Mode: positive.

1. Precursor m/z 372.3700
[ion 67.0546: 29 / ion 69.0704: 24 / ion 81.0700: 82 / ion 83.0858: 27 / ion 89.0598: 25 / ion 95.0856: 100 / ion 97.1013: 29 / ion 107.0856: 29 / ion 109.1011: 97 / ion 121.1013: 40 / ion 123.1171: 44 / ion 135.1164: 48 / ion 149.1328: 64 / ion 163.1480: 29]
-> Ion formula probably C27H47+. Likely class: Steroids and steroid derivatives. What was isolated is the M+1 isotope of that ion. Elutes at 0.4 min.

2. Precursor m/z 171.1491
[ion 55.0547: 26 [C4H7+] / ion 67.0545: 6 [C5H7+] / ion 69.0702: 17 [C5H9+] / ion 72.0447: 50 [C3H6NO+ (loss of C6H13N)] / ion 79.0545: 9 [C6H7+ (loss of C3H12N2O)] / ion 81.0700: 8 [C6H9+ (loss of C3H10N2O)] / ion 83.0856: 32 [C6H11+ (loss of C3H8N2O)] / ion 89.0710: 81 [C3H9N2O+ (loss of C6H10)] / ion 93.0699: 7 [C7H9+ (loss of C2H10N2O)] / ion 97.1012: 23 [C7H13+ (loss of C2H6N2O)] / ion 111.0438: 10 / ion 125.0962: 8 [C8H13O+ (loss of CH6N2)] / ion 139.0389: 16 / ion 171.1493: 100 [precursor]]
-> Tentatively 3-Cyclohexyl-1,1-dimethylurea, CN(C)C(=O)NC1CCCCC1 (C9H18N2O, [M+H]+). A better scan would help confirm this. Elutes at 0.4 min.
Possible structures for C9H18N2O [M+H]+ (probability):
  0.52 3-Cyclohexyl-1,1-dimethylurea, CN(C)C(=O)NC1CCCCC1
  0.03 N,N,4,4,6-pentamethyl-5,6-dihydro-1,3-oxazin-2-amine, CC1CC(C)(C)N=C(N(C)C)O1
  0.45 not listed

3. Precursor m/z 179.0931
[ion 68.0498: 7 [C4H6N+] / ion 81.0701: 6 [C6H9+ (loss of C2H2N4O)] / ion 91.0543: 7 / ion 95.0605: 30 [C5H7N2+ (loss of C3H4N2O)] / ion 95.0855: 8 / ion 105.0700: 7 / ion 109.1010: 7 / ion 119.0491: 12 / ion 119.0855: 6 / ion 133.1010: 7 / ion 137.0598: 7 / ion 137.0822: 100 [C6H9N4+ (loss of C2H2O)] / ion 147.0440: 26 [C7H5N3O+•] / ion 179.0934: 21 [precursor]]
-> Ion formula probably C8H11N4O+. A better scan would help confirm this. Elutes at 0.5 min.

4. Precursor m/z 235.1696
[ion 57.0704: 16 [C4H9+] / ion 69.0703: 6 [C5H9+] / ion 81.0701: 8 [C6H9+] / ion 88.0218: 5 / ion 95.0854: 16 [C7H11+] / ion 105.0697: 4 [C8H9+] / ion 109.1012: 6 [C8H13+] / ion 123.1173: 6 [C9H15+] / ion 147.1173: 4 [C11H15+ (loss of C4H8O2)] / ion 179.1068: 24 [C11H15O2+ (loss of C4H8)] / ion 183.1171: 4 [C14H15+ (loss of CH8O2)] / ion 217.1209: 4 / ion 235.1692: 100 [precursor]]
-> Likely 3,5-Ditert-butyl-4-hydroxybenzaldehyde, CC(C)(C)c1cc(C=O)cc(C(C)(C)C)c1O or a close isomer (C15H22O2, [M+H]+). Elutes at 0.5 min.
Possible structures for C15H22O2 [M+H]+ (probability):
  0.49 3,5-Ditert-butyl-4-hydroxybenzaldehyde, CC(C)(C)c1cc(C=O)cc(C(C)(C)C)c1O
  0.09 3,5-Di-tert-butylsalicylaldehyde, CC(C)(C)c1cc(C=O)c(O)c(C(C)(C)C)c1
  0.42 not listed

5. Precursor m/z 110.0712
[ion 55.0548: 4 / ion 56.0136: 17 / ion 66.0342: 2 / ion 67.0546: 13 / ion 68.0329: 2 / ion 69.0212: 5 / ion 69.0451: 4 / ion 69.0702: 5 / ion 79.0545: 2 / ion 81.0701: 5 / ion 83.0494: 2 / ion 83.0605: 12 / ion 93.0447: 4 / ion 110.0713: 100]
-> C5H8N3+; most likely C5H7N3 as [M+H]+. No structure assigned. Elutes at 0.5 min.

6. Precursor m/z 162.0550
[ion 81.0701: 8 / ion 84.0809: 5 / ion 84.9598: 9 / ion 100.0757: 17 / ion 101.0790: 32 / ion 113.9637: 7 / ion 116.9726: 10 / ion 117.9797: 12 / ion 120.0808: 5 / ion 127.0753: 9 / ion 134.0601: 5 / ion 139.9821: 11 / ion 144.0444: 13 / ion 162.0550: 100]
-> Ion formula probably C9H8NO2+. Elutes at 0.6 min.

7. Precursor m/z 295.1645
[ion 70.0655: 4 [C4H8N+] / ion 84.0809: 39 [C5H10N+] / ion 86.0965: 12 [C5H12N+] / ion 88.0757: 3 [C4H10NO+] / ion 96.0444: 9 [C5H6NO+] / ion 114.0662: 11 / ion 120.0808: 59 [C8H10N+] / ion 129.1021: 4 [C6H13N2O+] / ion 130.0863: 35 [C6H12NO2+] / ion 148.0604: 7 [C5H10NO4+] / ion 200.1279: 5 [C10H18NO3+ (loss of C5H5NO)] / ion 225.1233: 3 [C11H17N2O3+ (loss of C4H6O)] / ion 277.1178: 4 / ion 295.1641: 100 [precursor]]
-> C15H23N2O4+; most likely C15H22N2O4 as [M+H]+. No structure assigned. Likely class: Carboxylic acids and derivatives. Elutes at 0.6 min.
Possible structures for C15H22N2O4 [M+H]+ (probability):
  0.10 NCCCCC(NC(Cc1ccccc1)C(=O)O)C(=O)O
  0.08 2-(6-aminohexanoylamino)-3-(4-hydroxyphenyl)propanoic acid, NCCCCCC(=O)NC(Cc1ccc(O)cc1)C(=O)O
  0.03 NCCCCC(NC(=O)CCc1ccc(O)cc1)C(=O)O (in silico)
  0.79 not listed

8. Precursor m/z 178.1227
[ion 58.0656: 7 [C3H8N+] / ion 81.0337: 13 [C5H5O+ (loss of C6H11N)] / ion 82.0370: 4 / ion 84.0810: 3 [C5H10N+ (loss of C6H6O)] / ion 91.0542: 6 [C7H7+ (loss of C4H9NO)] / ion 97.0648: 27 [C6H9O+ (loss of C5H7N)] / ion 98.0680: 3 / ion 101.0598: 3 / ion 114.0914: 5 [C6H12NO+ (loss of C5H4)] / ion 119.0492: 20 [C8H7O+ (loss of C3H9N)] / ion 141.0910: 17 / ion 142.0946: 3 / ion 161.0625: 4 / ion 178.1227: 100 [precursor]]
-> Tentatively trimethyl(phenacyl)azanium, C[N+](C)(C)CC(=O)c1ccccc1 (C11H16NO, [M]+). Elutes at 0.6 min.
Possible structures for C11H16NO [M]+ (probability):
  0.64 trimethyl(phenacyl)azanium, C[N+](C)(C)CC(=O)c1ccccc1
  0.36 not listed

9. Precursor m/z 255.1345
[ion 84.0809: 26 [C5H10N+] / ion 94.0652: 10 [C6H8N+] / ion 140.0342: 11 [C6H6NO3+] / ion 148.1121: 80 [C10H14N+] / ion 152.0706: 9 [C8H10NO2+] / ion 158.0966: 16 [C11H12N+ (loss of CH7NO4)] / ion 160.0758: 16 [C10H10NO+ (loss of C2H9NO3)] / ion 175.1230: 100 [C11H15N2+ (loss of CH4O4)] / ion 176.1071: 8 [C11H14NO+ (loss of CH5NO3)] / ion 191.1180: 11 [C11H15N2O+ (loss of CH2O2 + H2O)] / ion 219.1135: 10 [C12H15N2O2+ (loss of 2 H2O)] / ion 237.1236: 14 [C12H17N2O3+ (loss of H2O)] / ion 237.1600: 13 / ion 255.1341: 34 [precursor]]
-> Tentatively pyrraline, NC(CCCCn1c(C=O)ccc1CO)C(=O)O or a related isomer (C12H18N2O4, [M+H]+). Elutes at 0.7 min.
Possible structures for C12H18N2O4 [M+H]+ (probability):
  0.35 pyrraline, NC(CCCCn1c(C=O)ccc1CO)C(=O)O
  0.65 not listed

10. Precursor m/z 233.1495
[ion 56.0500: 8 [C3H6N+] / ion 74.0603: 100 [C3H8NO+] / ion 86.0965: 25 [C5H12N+] / ion 87.0998: 5 / ion 132.1019: 26 [C6H14NO2+] / ion 187.1441: 15 [C9H19N2O2+ (loss of CH2O2)] / ion 215.1390: 5 [C10H19N2O3+ (loss of H2O)] / ion 233.1507: 11 [precursor]]
-> C10H21N2O4+; most likely C10H20N2O4 as [M+H]+. No structure assigned. Likely class: Carboxylic acids and derivatives. Elutes at 0.7 min.
Possible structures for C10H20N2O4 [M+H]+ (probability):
  0.30 Threonylleucine, CC(C)CC(NC(=O)C(N)C(C)O)C(=O)O
  0.10 Thr-Ile, CCC(C)C(NC(=O)C(N)C(C)O)C(=O)O
  0.60 not listed

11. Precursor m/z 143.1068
[ion 55.0548: 20 [C4H7+ (loss of C4H8O2)] / ion 71.0495: 88 [C4H7O+ (loss of C4H8O)] / ion 73.0651: 12 [C4H9O+ (loss of C4H6O)] / ion 83.0494: 12 [C5H7O+ (loss of C3H8O)] / ion 83.0857: 13 [C6H11+ (loss of C2H4O2)] / ion 84.9599: 100 / ion 85.0650: 47 [C5H9O+ (loss of C3H6O)] / ion 97.0649: 13 [C6H9O+ (loss of C2H6O)] / ion 97.1013: 23 [C7H13+ (loss of CH2O2)] / ion 102.9703: 24 / ion 107.0856: 45 [C8H11+ (loss of 2 H2O)] / ion 120.9809: 13 / ion 125.0962: 36 [C8H13O+ (loss of H2O)] / ion 143.1068: 12 [precursor]]
-> Composition C8H15O2+; not identified further. Elutes at 0.8 min.

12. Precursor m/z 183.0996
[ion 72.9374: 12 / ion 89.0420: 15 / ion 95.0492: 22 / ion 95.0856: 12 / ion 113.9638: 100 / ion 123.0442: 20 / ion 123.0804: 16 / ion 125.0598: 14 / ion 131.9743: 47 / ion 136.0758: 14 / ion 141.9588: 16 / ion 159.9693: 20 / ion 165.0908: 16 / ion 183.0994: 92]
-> No confident match or formula. Elutes at 0.8 min.

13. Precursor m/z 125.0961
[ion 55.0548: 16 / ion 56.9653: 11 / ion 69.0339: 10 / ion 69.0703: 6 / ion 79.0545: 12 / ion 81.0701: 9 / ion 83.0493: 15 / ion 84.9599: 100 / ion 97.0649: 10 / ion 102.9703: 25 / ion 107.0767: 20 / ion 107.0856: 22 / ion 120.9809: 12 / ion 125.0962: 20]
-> C8H13O+; most likely C8H12O as [M+H]+. No structure assigned. Much of the strong signal is not assigned to this ion. Elutes at 0.8 min.

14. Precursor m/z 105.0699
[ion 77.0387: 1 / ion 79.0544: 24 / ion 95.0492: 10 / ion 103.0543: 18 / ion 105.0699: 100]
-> Composition C8H9+; not identified further. May be an in-source fragment. Elutes at 0.8 min.

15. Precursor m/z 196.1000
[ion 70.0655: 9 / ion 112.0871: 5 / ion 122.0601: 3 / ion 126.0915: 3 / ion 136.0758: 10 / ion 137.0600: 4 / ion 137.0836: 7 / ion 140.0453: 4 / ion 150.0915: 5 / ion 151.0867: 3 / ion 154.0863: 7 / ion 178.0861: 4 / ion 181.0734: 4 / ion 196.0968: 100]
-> Not annotated. Elutes at 0.9 min.

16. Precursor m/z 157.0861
[ion 55.0184: 5 [C3H3O+] / ion 69.0702: 7 [C5H9+ (loss of C3H4O3)] / ion 87.0441: 4 [C4H7O2+ (loss of C4H6O)] / ion 93.0700: 5 [C7H9+ (loss of CH2O2 + H2O)] / ion 97.0649: 100 [C6H9O+ (loss of C2H4O2)] / ion 111.0805: 22 [C7H11O+ (loss of CH2O2)] / ion 112.0757: 36 / ion 125.0026: 7 / ion 139.0754: 25 [C8H11O2+ (loss of H2O)] / ion 157.0861: 12 [precursor]]
-> C8H13O3+; most likely C8H12O3 as [M+H]+. No structure assigned. Elutes at 0.9 min.
Possible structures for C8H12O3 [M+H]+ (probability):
  0.14 6-(2-oxopropyl)oxan-2-one, CC(=O)CC1CCCC(=O)O1
  0.08 5-butanoyloxolan-2-one, CCCC(=O)C1CCC(=O)O1
  0.04 3-(3-oxobutyl)oxolan-2-one, CC(=O)CCC1CCOC1=O
  0.74 not listed

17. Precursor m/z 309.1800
[ion 69.0703: 9 [C5H9+] / ion 70.0654: 11 [C4H8N+] / ion 72.0811: 12 [C4H10N+] / ion 84.0810: 57 [C5H10N+] / ion 86.0966: 22 [C5H12N+] / ion 105.0700: 17 [C8H9+] / ion 110.0602: 16 [C6H8NO+] / ion 122.0965: 18 [C8H12N+] / ion 130.0864: 46 [C6H12NO2+] / ion 175.0626: 8 [C10H9NO2+•] / ion 187.1441: 17 [C9H19N2O2+] / ion 188.0703: 7 / ion 291.1339: 9 / ion 309.1808: 100 [precursor]]
-> Ion formula probably C16H25N2O4+. A better scan would help confirm this. Elutes at 0.9 min.

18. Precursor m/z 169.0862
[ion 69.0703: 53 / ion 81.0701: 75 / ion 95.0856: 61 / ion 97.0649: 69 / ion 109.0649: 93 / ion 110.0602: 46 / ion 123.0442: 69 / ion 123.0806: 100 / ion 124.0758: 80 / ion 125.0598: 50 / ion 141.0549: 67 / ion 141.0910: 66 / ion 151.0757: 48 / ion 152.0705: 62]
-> Losses from the precursor: C2H4 to 141.0549, CH2O2 to 123.0806, C2H6O to 123.0442, C2H4O2 to 109.0649. By mass alone: 95.0856 C7H11+, 81.0701 C6H9+, 69.0703 C5H9+. Elutes at 0.9 min.

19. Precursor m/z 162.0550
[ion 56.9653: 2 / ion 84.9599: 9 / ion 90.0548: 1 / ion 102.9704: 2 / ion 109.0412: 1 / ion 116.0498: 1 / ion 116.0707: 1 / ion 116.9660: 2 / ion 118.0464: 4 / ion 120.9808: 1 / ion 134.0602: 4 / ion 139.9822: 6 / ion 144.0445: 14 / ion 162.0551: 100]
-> Ion formula probably C9H8NO2+. Elutes at 0.9 min.

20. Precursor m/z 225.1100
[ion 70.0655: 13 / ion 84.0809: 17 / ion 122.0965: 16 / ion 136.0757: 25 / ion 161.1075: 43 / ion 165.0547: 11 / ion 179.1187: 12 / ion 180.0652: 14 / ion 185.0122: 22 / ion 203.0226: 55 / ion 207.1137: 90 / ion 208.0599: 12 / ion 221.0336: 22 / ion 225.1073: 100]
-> By mass alone: 122.0965 C8H12N+, 84.0809 C5H10N+, 70.0655 C4H8N+. Possible markers: 84.0809 (lysine or pipecolate immonium). Elutes at 0.9 min.

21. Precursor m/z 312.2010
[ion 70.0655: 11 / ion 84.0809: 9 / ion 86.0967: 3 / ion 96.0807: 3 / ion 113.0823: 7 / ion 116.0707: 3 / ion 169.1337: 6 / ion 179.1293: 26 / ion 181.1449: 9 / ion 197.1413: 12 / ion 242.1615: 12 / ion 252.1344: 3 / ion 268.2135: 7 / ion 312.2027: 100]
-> By mass alone: 116.0707 C5H10NO2+, 96.0807 C6H10N+, 86.0967 C5H12N+, 84.0809 C5H10N+, 70.0655 C4H8N+. Possible markers: 84.0809 (lysine or pipecolate immonium), 70.0655 (proline immonium). Elutes at 0.9 min.

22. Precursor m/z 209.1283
[ion 72.0811: 11 [C4H10N+] / ion 84.0809: 14 [C5H10N+] / ion 96.0444: 39 [C5H6NO+] / ion 107.0491: 10 [C7H7O+] / ion 131.0854: 10 [C10H11+ (loss of CH6N2O2)] / ion 140.0342: 10 / ion 149.0962: 9 [C10H13O+ (loss of CH4N2O)] / ion 149.1076: 14 [C9H13N2+ (loss of C2H4O2)] / ion 162.0550: 24 / ion 163.0585: 8 / ion 164.1069: 8 [C10H14NO+ (loss of CH3NO)] / ion 191.1200: 11 / ion 192.1018: 29 [C11H14NO2+ (loss of NH3)] / ion 209.1288: 100 [precursor]]
-> Ion formula probably C11H17N2O2+. This spectrum alone may not be enough to confirm it. Elutes at 1.0 min.

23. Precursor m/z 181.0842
[ion 56.9653: 5 / ion 85.0286: 5 [C4H5O2+ (loss of C6H8O)] / ion 108.0445: 5 / ion 121.0650: 8 [C8H9O+ (loss of C2H4O2)] / ion 124.0507: 100 [C7H8O2+•] / ion 134.0601: 5 / ion 134.0962: 6 / ion 135.0555: 5 / ion 135.0806: 6 [C9H11O+ (loss of CH2O2)] / ion 136.0757: 12 / ion 136.1122: 5 / ion 139.0868: 6 / ion 142.0613: 41 / ion 164.0708: 9]
-> Ion formula probably C10H13O3+. A better scan would help confirm this. Elutes at 1.1 min.

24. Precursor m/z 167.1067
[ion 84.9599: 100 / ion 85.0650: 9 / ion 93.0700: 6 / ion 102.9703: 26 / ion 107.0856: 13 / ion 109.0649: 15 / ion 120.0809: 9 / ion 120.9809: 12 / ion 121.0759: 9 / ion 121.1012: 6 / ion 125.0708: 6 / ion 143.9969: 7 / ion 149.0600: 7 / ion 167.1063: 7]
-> C10H15O2+; most likely C10H14O2 as [M+H]+. No structure assigned. Much of the strong signal is not assigned to this ion. Elutes at 1.1 min.

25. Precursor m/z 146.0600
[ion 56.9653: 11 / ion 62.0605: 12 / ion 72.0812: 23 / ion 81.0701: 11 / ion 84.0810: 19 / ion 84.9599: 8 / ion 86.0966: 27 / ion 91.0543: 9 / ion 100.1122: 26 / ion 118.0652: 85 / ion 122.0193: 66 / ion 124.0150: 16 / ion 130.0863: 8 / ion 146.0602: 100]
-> Ion formula probably C9H8NO+. May be an in-source fragment. Much of the strong signal is not assigned to this ion. Elutes at 1.2 min.

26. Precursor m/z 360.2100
[ion 70.0655: 9 [C4H8N+] / ion 72.0811: 8 [C4H10N+] / ion 84.0809: 14 [C5H10N+] / ion 86.0966: 100 [C5H12N+] / ion 100.0755: 7 [C5H10NO+] / ion 108.0444: 6 [C6H6NO+] / ion 112.0758: 4 [C6H10NO+] / ion 116.0707: 8 [C5H10NO2+] / ion 129.1023: 15 [C6H13N2O+] / ion 181.0496: 12 [C9H9O4+] / ion 199.1807: 43 [C11H23N2O+] / ion 200.1278: 7 [C10H18NO3+] / ion 227.1758: 11 [C12H23N2O2+] / ion 307.1651: 6 [C16H23N2O4+ (loss of 2 H2O + NH3)]]
-> C16H30N3O6+; most likely C16H29N3O6 as [M+H]+. No structure assigned. Elutes at 1.2 min.
Possible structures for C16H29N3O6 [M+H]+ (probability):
  0.11 Ile-Ile-Asp, CCC(C)C(N)C(=O)NC(C(=O)NC(CC(=O)O)C(=O)O)C(C)CC
  0.09 Ile-Leu-Asp, CCC(C)C(N)C(=O)NC(CC(C)C)C(=O)NC(CC(=O)O)C(=O)O
  0.08 Leu-Ile-Asp, CCC(C)C(NC(=O)C(N)CC(C)C)C(=O)NC(CC(=O)O)C(=O)O
  0.06 Leu-Leu-Asp, CC(C)CC(N)C(=O)NC(CC(C)C)C(=O)NC(CC(=O)O)C(=O)O
  0.66 not listed

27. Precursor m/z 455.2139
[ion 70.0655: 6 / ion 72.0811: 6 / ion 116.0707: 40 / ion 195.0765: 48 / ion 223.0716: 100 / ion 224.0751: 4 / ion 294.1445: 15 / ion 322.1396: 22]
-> By mass alone: 116.0707 C5H10NO2+, 72.0811 C4H10N+, 70.0655 C4H8N+. Tentative formulas, best first: C20H31N4O8+ (score 0.21, explains 98%). Elutes at 1.2 min.

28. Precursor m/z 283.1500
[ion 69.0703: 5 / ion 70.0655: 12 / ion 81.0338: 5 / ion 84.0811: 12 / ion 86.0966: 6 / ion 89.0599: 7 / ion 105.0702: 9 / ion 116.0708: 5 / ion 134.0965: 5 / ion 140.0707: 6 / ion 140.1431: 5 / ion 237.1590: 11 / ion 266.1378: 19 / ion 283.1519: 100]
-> By mass alone: 116.0708 C5H10NO2+, 105.0702 C8H9+, 89.0599 C4H9O2+, 86.0966 C5H12N+, 84.0811 C5H10N+, 70.0655 C4H8N+, 69.0703 C5H9+. Possible markers: 89.0599 (polyethylene glycol unit), 86.0966 (leucine or isoleucine immonium), 84.0811 (lysine or pipecolate immonium). Elutes at 1.2 min.

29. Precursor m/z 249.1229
[ion 72.0811: 26 [C4H10N+] / ion 84.0809: 21 [C5H10N+] / ion 86.0966: 15 [C5H12N+] / ion 102.0550: 23 [C4H8NO2+] / ion 111.0806: 13 [C7H11O+] / ion 120.0809: 59 [C8H10N+] / ion 132.0809: 24 [C9H10N+] / ion 155.0706: 17 [C8H11O3+ (loss of C5H6N2)] / ion 178.0864: 100 [C10H12NO2+ (loss of C3H5NO)] / ion 186.1123: 14 / ion 209.0057: 13 / ion 227.0164: 13 / ion 231.1142: 18 [C13H15N2O2+ (loss of H2O)] / ion 249.1237: 75 [precursor]]
-> C13H17N2O3+; most likely C13H16N2O3 as [M+H]+. No structure assigned. Elutes at 1.2 min.

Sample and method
Organism: Homo sapiens
Acquired on: Q Exactive
Extract: ethanol-water (9:1)
Method: C18 positive ESI, Q Exactive
Clinical group: healthy
Material: feces
Study: Amerindians UrbanizationGradient
